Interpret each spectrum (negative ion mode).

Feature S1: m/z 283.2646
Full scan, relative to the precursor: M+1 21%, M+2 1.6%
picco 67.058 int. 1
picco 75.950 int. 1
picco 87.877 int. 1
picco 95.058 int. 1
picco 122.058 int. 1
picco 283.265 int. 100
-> Best ion formula, uncertain: C18H35O2-. Eluted at 64 s. Energy setting: 35.

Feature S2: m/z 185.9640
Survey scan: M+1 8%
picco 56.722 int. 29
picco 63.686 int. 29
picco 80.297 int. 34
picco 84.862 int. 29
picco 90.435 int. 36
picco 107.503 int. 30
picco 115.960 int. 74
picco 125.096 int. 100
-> Likely inorganic or metal-containing ion. A better scan would help confirm this. Estimated probability 0.78. Eluted at 74 s. Energy setting: 35.

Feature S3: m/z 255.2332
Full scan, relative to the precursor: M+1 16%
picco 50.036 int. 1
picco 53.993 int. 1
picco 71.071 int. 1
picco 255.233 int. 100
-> Best ion formula, uncertain: C16H31O2-. Eluted at 78 s. Energy setting: 35.

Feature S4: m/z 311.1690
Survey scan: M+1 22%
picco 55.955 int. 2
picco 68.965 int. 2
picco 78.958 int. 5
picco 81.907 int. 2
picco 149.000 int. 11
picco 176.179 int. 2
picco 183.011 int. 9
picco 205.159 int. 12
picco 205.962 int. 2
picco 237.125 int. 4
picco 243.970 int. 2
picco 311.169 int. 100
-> Ion formula C17H27O3S-; adduct and structure open. A better scan would help confirm this. Eluted at 78 s. Energy setting: 35.

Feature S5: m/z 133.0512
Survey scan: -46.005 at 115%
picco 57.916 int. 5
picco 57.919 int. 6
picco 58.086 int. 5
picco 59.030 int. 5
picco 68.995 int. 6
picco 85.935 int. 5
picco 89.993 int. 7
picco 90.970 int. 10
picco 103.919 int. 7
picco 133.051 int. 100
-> Best ion formula, uncertain: C5H9O4-. Eluted at 81 s. Energy setting: 35.

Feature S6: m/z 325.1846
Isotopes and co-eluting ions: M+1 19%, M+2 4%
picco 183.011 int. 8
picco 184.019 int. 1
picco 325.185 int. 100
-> Ion formula C18H29O3S-; adduct and structure open. A better scan would help confirm this. Eluted at 87 s. Energy setting: 35.

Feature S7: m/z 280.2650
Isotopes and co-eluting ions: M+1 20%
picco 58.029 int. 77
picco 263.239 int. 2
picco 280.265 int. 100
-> Ion formula C18H34NO-; adduct and structure open. Eluted at 87 s. Energy setting: 35.

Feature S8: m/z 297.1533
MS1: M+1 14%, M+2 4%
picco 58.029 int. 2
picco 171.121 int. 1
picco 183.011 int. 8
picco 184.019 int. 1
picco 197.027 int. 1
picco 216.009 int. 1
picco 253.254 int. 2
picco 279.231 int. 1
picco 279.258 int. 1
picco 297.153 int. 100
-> C16H25O3S-; most likely C16H26O3S as [M-H]-. No structure assigned. Eluted at 89 s. Energy setting: 35.

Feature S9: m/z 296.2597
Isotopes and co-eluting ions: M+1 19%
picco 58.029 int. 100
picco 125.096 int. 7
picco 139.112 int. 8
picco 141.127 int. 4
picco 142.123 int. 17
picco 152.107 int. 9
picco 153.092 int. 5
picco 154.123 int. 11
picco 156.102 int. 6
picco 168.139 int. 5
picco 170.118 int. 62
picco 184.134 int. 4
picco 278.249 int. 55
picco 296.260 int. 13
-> Ion formula C18H34NO2-; adduct and structure open. Eluted at 92 s. Energy setting: 35.

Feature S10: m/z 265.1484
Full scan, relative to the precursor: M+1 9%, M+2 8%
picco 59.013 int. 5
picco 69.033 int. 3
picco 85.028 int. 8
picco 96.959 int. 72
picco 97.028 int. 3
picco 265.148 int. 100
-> Best ion formula, uncertain: C12H25O4S-. A better scan would help confirm this. Eluted at 92 s. Energy setting: 35.

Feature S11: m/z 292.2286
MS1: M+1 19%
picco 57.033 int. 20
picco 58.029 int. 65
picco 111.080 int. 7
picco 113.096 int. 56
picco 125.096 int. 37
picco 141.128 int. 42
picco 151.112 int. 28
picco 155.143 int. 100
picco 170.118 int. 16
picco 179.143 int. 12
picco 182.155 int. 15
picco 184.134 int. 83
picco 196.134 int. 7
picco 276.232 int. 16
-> Ion formula C18H30NO2-; adduct and structure open. A better scan would help confirm this. Eluted at 95 s. Energy setting: 35.

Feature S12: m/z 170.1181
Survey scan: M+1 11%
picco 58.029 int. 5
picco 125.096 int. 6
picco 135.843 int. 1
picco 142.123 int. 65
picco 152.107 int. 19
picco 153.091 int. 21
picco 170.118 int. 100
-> Mass differences fit NH3 to 153.091, H2O to 152.107, CO to 142.123. No formula scored well. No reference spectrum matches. Eluted at 97 s. Energy setting: 35.

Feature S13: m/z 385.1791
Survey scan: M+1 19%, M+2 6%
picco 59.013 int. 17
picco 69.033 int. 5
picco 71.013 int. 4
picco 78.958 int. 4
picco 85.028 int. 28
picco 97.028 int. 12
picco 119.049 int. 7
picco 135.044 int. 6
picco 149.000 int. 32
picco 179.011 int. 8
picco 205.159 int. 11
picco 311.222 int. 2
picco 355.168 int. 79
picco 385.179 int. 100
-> Likely metal adduct ion. Estimated probability 0.50. Eluted at 97 s. Energy setting: 35.

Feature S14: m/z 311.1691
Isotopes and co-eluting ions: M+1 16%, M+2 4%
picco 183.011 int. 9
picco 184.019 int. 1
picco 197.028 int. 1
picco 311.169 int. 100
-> Best ion formula, uncertain: C17H27O3S-. A better scan would help confirm this. Eluted at 103 s. Energy setting: 35.

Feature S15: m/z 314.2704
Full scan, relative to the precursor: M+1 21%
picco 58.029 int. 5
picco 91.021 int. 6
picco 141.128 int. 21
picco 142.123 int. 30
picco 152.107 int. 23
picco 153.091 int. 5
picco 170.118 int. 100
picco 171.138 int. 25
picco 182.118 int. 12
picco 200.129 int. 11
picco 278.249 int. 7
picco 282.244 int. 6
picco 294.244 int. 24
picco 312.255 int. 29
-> Ion formula C18H36NO3-; adduct and structure open. Eluted at 103 s. Energy setting: 35.

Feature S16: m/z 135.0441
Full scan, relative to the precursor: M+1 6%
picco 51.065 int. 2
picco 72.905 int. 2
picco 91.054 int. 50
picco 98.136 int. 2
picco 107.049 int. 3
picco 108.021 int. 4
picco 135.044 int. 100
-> Mass differences fit CO2 to 91.054. By mass alone: 108.021 C4H2N3O-. No formula scored well. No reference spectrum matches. Eluted at 105 s. Energy setting: 35.

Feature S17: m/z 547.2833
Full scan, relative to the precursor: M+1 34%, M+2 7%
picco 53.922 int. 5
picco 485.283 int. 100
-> Ranked ion formulas (unconfirmed): C30H44O7P- 0.41. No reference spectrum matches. Eluted at 108 s. Energy setting: 35.

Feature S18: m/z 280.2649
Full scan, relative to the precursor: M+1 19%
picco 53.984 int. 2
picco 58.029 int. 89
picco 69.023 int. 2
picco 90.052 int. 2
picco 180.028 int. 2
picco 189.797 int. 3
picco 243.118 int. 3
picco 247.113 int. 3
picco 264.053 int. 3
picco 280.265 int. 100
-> Best ion formula, uncertain: C18H34NO-. Eluted at 111 s. Energy setting: 35.

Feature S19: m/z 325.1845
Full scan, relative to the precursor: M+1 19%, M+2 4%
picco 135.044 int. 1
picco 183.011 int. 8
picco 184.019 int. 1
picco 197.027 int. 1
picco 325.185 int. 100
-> Ion formula C18H29O3S-; adduct and structure open. A better scan would help confirm this. Eluted at 111 s. Energy setting: 35.

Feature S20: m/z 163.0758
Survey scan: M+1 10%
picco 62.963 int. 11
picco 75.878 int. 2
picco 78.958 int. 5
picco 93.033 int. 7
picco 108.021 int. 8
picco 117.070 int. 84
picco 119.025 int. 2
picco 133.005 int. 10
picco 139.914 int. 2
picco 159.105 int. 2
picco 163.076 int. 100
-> Mass differences fit CH2O2 to 117.070. By mass alone: 108.021 C4H2N3O-. No formula scored well. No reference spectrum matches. Eluted at 114 s. Energy setting: 35.

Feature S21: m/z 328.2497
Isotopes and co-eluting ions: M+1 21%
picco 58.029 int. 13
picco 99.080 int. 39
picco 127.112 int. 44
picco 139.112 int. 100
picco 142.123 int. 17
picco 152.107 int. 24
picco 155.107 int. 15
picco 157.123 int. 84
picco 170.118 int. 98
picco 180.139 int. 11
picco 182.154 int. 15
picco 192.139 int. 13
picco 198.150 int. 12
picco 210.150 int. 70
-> Ion formula C18H34NO4-; adduct and structure open. Eluted at 114 s. Energy setting: 35.

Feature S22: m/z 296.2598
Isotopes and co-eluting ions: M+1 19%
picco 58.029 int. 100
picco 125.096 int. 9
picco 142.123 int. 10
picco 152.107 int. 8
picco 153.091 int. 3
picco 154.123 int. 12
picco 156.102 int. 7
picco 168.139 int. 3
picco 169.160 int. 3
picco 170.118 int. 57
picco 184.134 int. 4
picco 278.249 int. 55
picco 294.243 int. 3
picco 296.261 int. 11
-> Ion formula C18H34NO2-; adduct and structure open. Eluted at 116 s. Energy setting: 35.

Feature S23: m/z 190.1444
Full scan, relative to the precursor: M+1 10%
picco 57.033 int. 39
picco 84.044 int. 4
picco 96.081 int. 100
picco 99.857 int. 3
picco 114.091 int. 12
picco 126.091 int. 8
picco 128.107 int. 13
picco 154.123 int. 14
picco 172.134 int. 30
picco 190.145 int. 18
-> Ion formula C9H20NO3-; adduct and structure open. Eluted at 119 s. Energy setting: 35.

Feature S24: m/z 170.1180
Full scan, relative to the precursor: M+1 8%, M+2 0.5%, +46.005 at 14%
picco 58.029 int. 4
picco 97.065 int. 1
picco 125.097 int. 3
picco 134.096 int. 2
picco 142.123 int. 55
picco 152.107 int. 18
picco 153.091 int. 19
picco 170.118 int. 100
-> Mass differences fit NH3 to 153.091, H2O to 152.107, CO to 142.123. No formula scored well. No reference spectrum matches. Eluted at 125 s. Energy setting: 35.

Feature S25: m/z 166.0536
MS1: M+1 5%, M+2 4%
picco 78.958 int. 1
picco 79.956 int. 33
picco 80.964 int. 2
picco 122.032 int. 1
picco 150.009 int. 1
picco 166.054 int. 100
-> Likely inorganic or metal-containing ion. A better scan would help confirm this. Estimated probability 0.77. Eluted at 125 s. Energy setting: 35.

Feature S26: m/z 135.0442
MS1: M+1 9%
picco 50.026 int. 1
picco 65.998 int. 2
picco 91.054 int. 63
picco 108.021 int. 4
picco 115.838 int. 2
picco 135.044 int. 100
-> Mass differences fit CO2 to 91.054. By mass alone: 108.021 C4H2N3O-. No formula scored well. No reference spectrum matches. Eluted at 131 s. Energy setting: 35.

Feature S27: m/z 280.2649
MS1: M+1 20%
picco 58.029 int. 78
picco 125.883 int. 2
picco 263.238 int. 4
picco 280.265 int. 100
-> Best ion formula, uncertain: C18H34NO-. Eluted at 133 s. Energy setting: 35.

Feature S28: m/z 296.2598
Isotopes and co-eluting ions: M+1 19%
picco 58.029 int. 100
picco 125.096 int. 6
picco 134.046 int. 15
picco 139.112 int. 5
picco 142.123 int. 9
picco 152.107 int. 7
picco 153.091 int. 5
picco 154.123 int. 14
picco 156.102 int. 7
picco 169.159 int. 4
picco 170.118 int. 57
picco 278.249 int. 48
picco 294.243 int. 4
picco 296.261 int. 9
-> Ion formula C18H34NO2-; adduct and structure open. Eluted at 139 s. Energy setting: 35.

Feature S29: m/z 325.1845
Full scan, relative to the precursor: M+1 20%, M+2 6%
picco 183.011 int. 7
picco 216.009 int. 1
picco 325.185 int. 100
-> Ion formula C18H29O3S-; adduct and structure open. Eluted at 142 s. Energy setting: 35.

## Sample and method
Organism or sample type: Mus musculus
Mass spectrometer: Thermo Q Exactive Orbitrap
Study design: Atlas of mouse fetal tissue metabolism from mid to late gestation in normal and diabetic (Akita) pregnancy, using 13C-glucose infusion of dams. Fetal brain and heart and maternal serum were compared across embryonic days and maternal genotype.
Genotype: Akita diabetic dam
Time: embryonic day 10
Treatment: 13C-glucose infusion of dam for 3 hours
Health: diabetic pregnancy (hyperglycemic)
Material: fetal heart
Project: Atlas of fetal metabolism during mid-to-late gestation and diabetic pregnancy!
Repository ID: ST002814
